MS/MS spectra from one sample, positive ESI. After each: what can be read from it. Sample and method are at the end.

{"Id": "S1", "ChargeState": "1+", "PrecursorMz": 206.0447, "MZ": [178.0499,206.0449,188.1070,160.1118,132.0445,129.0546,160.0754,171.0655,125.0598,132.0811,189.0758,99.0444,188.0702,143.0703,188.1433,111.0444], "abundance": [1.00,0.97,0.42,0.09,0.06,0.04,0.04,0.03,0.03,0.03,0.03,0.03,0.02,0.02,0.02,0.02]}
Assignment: Likely formula C10H7NO4 ([M+H]+, ion C10H8NO4+). Likely class: Quinolines and derivatives. This scan alone may not settle the call. tR 2.7 min.
Chance of each structure for C10H7NO4 [M+H]+: xanthurenic acid, O=C(O)c1cc(O)c2cccc(O)c2n1: 34%; 6-hydroxykynurenic acid, O=C(O)c1cc(=O)c2cc(O)ccc2[nH]1: 5%; (8-hydroxy-4-oxo-1H-quinolin-2-yl) formate, O=COc1cc(=O)c2cccc(O)c2[nH]1: 3%; none of these: 58%
Peak formulas, by exact mass: 206.0449: C10H8NO4+ precursor; 178.0499: C9H8NO3+ loss of CO; 132.0445: C8H6NO+ loss of C2H2O3

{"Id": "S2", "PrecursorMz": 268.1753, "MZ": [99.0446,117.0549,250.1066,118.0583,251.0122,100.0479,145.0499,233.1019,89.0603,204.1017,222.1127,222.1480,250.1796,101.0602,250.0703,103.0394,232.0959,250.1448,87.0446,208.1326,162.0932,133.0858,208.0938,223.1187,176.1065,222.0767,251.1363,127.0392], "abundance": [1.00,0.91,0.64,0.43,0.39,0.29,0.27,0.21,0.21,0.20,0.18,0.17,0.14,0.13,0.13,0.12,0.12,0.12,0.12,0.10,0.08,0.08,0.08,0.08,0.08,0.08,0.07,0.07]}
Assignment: Tentative composition C11H26NO6+. The call may need more than this one scan. tR 2.7 min.

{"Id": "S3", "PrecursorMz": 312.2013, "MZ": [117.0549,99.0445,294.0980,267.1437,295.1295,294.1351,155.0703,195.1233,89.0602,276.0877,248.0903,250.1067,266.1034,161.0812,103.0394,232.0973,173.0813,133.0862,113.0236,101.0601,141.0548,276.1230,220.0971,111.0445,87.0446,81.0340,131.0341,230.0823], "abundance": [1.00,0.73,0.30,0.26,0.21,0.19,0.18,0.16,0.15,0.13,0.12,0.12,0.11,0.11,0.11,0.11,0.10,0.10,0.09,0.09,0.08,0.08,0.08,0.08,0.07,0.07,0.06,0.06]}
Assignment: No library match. No confident formula. Neutral losses: C2H7N to 267.1437. Fragments with one fitting formula: 133.0862 C6H13O3+, 111.0445 C6H7O2+, 103.0394 C4H7O3+, 101.0601 C5H9O2+, 99.0445 C5H7O2+, 89.0602 C4H9O2+, 87.0446 C4H7O2+, 81.0340 C5H5O+. tR 2.8 min.

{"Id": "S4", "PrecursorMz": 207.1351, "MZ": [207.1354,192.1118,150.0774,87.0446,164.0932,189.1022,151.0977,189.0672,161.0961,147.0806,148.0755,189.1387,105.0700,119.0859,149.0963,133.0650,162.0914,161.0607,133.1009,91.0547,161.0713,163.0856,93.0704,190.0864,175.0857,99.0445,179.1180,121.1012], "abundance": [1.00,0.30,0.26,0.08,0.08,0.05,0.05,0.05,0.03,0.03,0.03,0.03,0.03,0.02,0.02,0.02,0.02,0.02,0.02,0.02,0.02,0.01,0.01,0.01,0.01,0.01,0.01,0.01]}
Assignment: Tentative composition C9H15N6+. tR 2.8 min.
Peak formulas, by exact mass: 207.1354: C9H15N6+ precursor; 192.1118: C8H12N6+•; 164.0932: C7H10N5+ loss of C2H5N; 151.0977: C7H11N4+ loss of C2H4N2; 150.0774: C6H8N5+ loss of C3H7N

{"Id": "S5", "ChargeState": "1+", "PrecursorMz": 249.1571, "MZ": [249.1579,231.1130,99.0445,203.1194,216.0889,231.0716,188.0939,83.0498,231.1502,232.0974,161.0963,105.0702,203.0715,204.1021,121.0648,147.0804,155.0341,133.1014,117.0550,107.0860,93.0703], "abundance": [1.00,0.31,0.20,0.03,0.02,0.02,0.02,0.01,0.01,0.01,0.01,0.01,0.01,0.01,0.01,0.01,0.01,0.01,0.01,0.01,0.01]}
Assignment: Composition C12H22N2NaO2+; not identified further. This ion alone may not settle the call. tR 2.8 min.

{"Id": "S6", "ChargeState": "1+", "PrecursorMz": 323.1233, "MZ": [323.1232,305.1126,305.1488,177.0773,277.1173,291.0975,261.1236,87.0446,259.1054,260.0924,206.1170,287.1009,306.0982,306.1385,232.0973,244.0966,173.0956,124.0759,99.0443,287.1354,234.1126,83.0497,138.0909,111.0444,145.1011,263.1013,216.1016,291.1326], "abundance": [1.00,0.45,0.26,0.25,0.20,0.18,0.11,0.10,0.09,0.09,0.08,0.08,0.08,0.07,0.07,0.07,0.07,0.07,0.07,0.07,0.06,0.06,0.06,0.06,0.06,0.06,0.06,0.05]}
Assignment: Composition C15H19N2O6+; not identified further. tR 2.8 min.
Peak formulas, by exact mass: 323.1232: C15H19N2O6+ precursor; 306.0982: C15H16NO6+ loss of NH3; 291.0975: C14H15N2O5+ loss of CH4O; 261.1236: C14H17N2O3+ loss of CH2O3; 260.0924: C14H14NO4+ loss of CH5NO2; 259.1054: C11H17NO6+•; 244.0966: C14H14NO3+ loss of CH5NO3; 234.1126: C13H16NO3+ loss of C2H3NO3; 232.0973: C13H14NO3+ loss of C2H5NO3; 216.1016: C13H14NO2+; 206.1170: C12H16NO2+; 173.0956: C12H13O+; 145.1011: C11H13+; 138.0909: C8H12NO+; 124.0759: C7H10NO+; 111.0444: C6H7O2+; 99.0443: C5H7O2+; 87.0446: C4H7O2+; 83.0497: C5H7O+

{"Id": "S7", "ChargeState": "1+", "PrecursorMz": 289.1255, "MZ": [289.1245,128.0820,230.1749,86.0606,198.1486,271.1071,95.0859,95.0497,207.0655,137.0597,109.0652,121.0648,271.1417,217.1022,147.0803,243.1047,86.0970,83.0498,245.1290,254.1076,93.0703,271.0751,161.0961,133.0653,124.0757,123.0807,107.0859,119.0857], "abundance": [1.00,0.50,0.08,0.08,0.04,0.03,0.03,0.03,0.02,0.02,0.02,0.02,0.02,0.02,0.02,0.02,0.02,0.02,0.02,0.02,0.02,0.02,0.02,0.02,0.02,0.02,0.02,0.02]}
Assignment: Composition C11H22NaO7+; not identified further. This ion alone may not settle the call. tR 2.8 min.

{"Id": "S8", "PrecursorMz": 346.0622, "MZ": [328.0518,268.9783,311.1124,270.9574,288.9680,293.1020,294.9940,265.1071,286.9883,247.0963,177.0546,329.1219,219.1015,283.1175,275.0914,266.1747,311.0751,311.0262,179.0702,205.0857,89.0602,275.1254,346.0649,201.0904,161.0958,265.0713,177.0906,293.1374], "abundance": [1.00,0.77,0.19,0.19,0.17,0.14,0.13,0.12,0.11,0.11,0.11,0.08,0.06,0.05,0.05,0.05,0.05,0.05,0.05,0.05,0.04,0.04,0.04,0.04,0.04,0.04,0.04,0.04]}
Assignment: Reads as metal adduct ion. tR 2.9 min.

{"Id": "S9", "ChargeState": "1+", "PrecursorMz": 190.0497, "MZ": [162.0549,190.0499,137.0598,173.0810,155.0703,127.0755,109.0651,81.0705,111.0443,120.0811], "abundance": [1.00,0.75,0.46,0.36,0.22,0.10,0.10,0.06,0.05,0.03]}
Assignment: [M+H]+ of C10H7NO3; best candidate, uncertain: Kynurenic acid, O=C(O)c1cc(=O)c2ccccc2[nH]1. tR 2.9 min.

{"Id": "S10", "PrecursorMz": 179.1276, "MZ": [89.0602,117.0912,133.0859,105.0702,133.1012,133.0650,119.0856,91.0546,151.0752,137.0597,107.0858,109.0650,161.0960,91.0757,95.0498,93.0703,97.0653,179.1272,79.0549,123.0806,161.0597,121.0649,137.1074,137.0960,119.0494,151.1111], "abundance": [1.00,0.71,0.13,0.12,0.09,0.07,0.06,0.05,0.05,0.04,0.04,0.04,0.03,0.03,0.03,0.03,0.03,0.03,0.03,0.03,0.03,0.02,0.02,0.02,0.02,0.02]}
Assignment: [M+H]+ of C8H18O4; a weak lead is 2-[2-(2-Ethoxyethoxy)ethoxy]ethanol, CCOCCOCCOCCO or something close to it. Likely class: Organooxygen compounds. tR 3.0 min.
Chance of each structure for C8H18O4 [M+H]+: 2-[2-(2-Ethoxyethoxy)ethoxy]ethanol, CCOCCOCCOCCO: 28%; none of these: 72%
Peak formulas, by exact mass: 179.1272: C8H19O4+ precursor; 133.0859: C6H13O3+ loss of C2H6O; 117.0912: C6H13O2+ loss of C2H6O2; 107.0858: C8H11+ loss of H8O4; 91.0546: C7H7+ loss of CH12O4; 89.0602: C4H9O2+ loss of C4H10O2

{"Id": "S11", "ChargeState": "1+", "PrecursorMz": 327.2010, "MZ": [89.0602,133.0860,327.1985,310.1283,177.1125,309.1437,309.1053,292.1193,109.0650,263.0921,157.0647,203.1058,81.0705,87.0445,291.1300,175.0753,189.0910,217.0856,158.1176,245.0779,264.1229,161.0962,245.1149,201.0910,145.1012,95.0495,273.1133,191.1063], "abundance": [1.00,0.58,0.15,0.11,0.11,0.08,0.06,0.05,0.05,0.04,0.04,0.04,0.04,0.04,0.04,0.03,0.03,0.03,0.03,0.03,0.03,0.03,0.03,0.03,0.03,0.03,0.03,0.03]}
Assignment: [M+H]+ of C14H30O8; a weak lead is heptaethylene glycol, OCCOCCOCCOCCOCCOCCOCCO or something close to it. tR 3.0 min.
Chance of each structure for C14H30O8 [M+H]+: heptaethylene glycol, OCCOCCOCCOCCOCCOCCOCCO: 14%; none of these: 86%
Peak formulas, by exact mass: 327.1985: C14H31O8+ precursor; 177.1125: C8H17O4+; 157.0647: C11H9O+; 133.0860: C6H13O3+; 109.0650: C7H9O+; 89.0602: C4H9O2+; 87.0445: C4H7O2+; 81.0705: C6H9+

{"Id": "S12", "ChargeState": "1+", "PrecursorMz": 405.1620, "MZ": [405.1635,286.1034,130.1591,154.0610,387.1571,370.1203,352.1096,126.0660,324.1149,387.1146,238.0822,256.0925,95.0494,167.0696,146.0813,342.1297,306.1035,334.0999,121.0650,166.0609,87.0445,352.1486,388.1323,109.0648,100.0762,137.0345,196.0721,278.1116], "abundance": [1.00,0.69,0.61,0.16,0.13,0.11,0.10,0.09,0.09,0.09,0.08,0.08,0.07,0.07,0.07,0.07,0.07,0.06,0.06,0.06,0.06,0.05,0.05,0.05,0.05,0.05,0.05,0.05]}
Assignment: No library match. Candidate ion formulas, none certain: C15H25N4O9+ (score 0.27, explains 69%). Fragments with one fitting formula: 166.0609 C7H8N3O2+, 154.0610 C6H8N3O2+, 146.0813 C6H12NO3+, 130.1591 C8H20N+, 126.0660 C5H8N3O+, 121.0650 C8H9O+, 109.0648 C7H9O+, 100.0762 C5H10NO+, 95.0494 C6H7O+, 87.0445 C4H7O2+. tR 3.1 min.

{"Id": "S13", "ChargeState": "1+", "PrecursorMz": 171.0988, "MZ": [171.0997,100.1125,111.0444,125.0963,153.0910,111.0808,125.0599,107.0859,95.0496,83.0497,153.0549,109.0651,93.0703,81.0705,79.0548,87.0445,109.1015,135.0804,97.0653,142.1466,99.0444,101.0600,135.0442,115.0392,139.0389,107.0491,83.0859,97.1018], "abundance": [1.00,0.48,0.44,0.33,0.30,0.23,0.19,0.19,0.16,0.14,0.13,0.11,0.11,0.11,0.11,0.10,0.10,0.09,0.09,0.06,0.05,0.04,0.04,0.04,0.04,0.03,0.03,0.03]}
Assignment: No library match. No confident formula. Fragments with one fitting formula: 125.0599 C7H9O2+, 111.0444 C6H7O2+, 101.0600 C5H9O2+, 99.0444 C5H7O2+, 97.0653 C6H9O+, 95.0496 C6H7O+. tR 3.1 min.

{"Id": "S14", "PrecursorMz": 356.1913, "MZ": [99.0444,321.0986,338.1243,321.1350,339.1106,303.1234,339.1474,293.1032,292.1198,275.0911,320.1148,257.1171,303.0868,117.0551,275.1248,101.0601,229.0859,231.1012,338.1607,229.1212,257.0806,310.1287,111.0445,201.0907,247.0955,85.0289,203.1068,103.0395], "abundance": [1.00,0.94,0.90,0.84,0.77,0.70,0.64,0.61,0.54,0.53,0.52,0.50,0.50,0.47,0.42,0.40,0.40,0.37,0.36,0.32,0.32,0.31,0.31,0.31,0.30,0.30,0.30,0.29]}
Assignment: Composition C14H30NO9+; not identified further. This scan alone may not settle the call. Some main peaks are unassigned, so the spectrum may be mixed. tR 3.1 min.

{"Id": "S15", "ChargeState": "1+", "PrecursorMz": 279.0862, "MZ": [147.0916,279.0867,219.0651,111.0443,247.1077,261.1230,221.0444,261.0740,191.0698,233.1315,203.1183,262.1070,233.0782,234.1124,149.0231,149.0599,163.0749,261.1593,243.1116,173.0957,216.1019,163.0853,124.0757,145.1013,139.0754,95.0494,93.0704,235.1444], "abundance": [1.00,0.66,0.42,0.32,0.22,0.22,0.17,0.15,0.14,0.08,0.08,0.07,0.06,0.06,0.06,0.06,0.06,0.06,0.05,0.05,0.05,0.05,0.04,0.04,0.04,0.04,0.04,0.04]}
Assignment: Tentative composition C14H15O6+. tR 3.1 min.

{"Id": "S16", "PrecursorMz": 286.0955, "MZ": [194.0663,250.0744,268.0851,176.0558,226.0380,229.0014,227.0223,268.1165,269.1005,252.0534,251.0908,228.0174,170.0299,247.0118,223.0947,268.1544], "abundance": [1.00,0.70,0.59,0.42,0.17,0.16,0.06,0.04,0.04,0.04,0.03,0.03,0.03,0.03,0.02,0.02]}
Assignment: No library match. Candidate ion formulas, none certain: C9H20NO7S+ (score 0.86, explains 69%). The first would be C9H19NO7S as [M+H]+. If C9H20NO7S+: fragment formulas: 268.0851 C9H18NO6S+, 250.0744 C9H16NO5S+, 227.0223 C6H11O7S+, 226.0380 C6H12NO6S+, 194.0663 C6H12NO6+, 176.0558 C6H10NO5+. Neutral losses: H2O to 268.0851, 2 H2O to 250.0744. tR 3.2 min.

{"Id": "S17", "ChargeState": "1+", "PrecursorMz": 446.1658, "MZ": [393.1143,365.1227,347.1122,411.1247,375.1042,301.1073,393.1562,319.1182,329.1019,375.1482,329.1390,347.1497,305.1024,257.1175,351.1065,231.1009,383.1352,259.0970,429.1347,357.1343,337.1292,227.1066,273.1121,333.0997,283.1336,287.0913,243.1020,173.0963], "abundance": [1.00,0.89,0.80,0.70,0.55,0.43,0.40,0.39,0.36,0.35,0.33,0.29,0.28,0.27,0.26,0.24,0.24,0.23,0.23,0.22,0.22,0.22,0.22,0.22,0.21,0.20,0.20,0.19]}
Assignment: Likely formula C19H24O11 ([M+NH4]+, ion C19H28NO11+). tR 3.3 min.
Peak formulas, by exact mass: 383.1352: C18H23O9+ loss of CH5NO2; 365.1227: C18H21O8+ loss of CH7NO3; 347.1122: C18H19O7+ loss of CH9NO4; 337.1292: C17H21O7+; 329.1019: C18H17O6+; 319.1182: C17H19O6+; 305.1024: C16H17O6+; 301.1073: C17H17O5+; 287.0913: C16H15O5+; 283.1336: C18H19O3+; 273.1121: C16H17O4+; 257.1175: C16H17O3+; 243.1020: C15H15O3+; 231.1009: C14H15O3+; 227.1066: C15H15O2+; 173.0963: C12H13O+

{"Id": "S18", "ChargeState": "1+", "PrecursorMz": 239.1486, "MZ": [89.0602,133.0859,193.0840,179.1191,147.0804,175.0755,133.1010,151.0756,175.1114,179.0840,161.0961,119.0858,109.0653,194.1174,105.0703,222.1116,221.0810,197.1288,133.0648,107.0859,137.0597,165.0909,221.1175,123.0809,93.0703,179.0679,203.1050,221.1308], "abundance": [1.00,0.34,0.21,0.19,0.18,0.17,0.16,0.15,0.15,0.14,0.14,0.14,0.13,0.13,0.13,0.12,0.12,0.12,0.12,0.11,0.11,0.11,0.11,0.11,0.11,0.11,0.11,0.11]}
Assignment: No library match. Candidate ion formulas, none certain: C10H23O6+ (score 0.47, explains 40%). Fragments with one fitting formula: 133.0859 C6H13O3+, 123.0809 C8H11O+, 119.0858 C9H11+, 109.0653 C7H9O+, 107.0859 C8H11+, 105.0703 C8H9+, 93.0703 C7H9+, 89.0602 C4H9O2+. tR 3.3 min.

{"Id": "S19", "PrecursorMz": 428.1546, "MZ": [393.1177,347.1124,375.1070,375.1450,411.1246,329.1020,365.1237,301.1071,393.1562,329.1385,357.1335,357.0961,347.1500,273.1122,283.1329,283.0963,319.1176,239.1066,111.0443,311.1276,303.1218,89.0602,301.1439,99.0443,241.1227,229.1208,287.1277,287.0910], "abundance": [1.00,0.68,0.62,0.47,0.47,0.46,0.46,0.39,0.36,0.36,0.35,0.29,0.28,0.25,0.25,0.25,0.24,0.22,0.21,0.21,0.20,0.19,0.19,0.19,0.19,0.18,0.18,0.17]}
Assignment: Likely formula C19H22O10 ([M+NH4]+, ion C19H26NO10+). tR 3.3 min.
Peak formulas, by exact mass: 393.1177: C19H21O9+ loss of H2O + NH3; 375.1070: C19H19O8+ loss of 2 H2O + NH3; 365.1237: C18H21O8+ loss of CH5NO2; 347.1124: C18H19O7+ loss of CH7NO3; 329.1020: C18H17O6+ loss of CH9NO4; 319.1176: C17H19O6+; 301.1439: C18H21O4+; 301.1071: C17H17O5+; 287.1277: C17H19O4+; 287.0910: C16H15O5+; 283.1329: C18H19O3+; 283.0963: C17H15O4+; 273.1122: C16H17O4+; 241.1227: C16H17O2+; 239.1066: C16H15O2+; 111.0443: C6H7O2+; 99.0443: C5H7O2+; 89.0602: C4H9O2+

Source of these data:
Source given for the study: environmental samples
Instrument: Q Exactive
Extract: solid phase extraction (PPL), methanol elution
Setting: nearshore
Method: C18 reverse phase, Q Exactive
Material: seawater dissolved organic matter
Depth (m): 12.1
Study: DOM samples from Aruba 2019
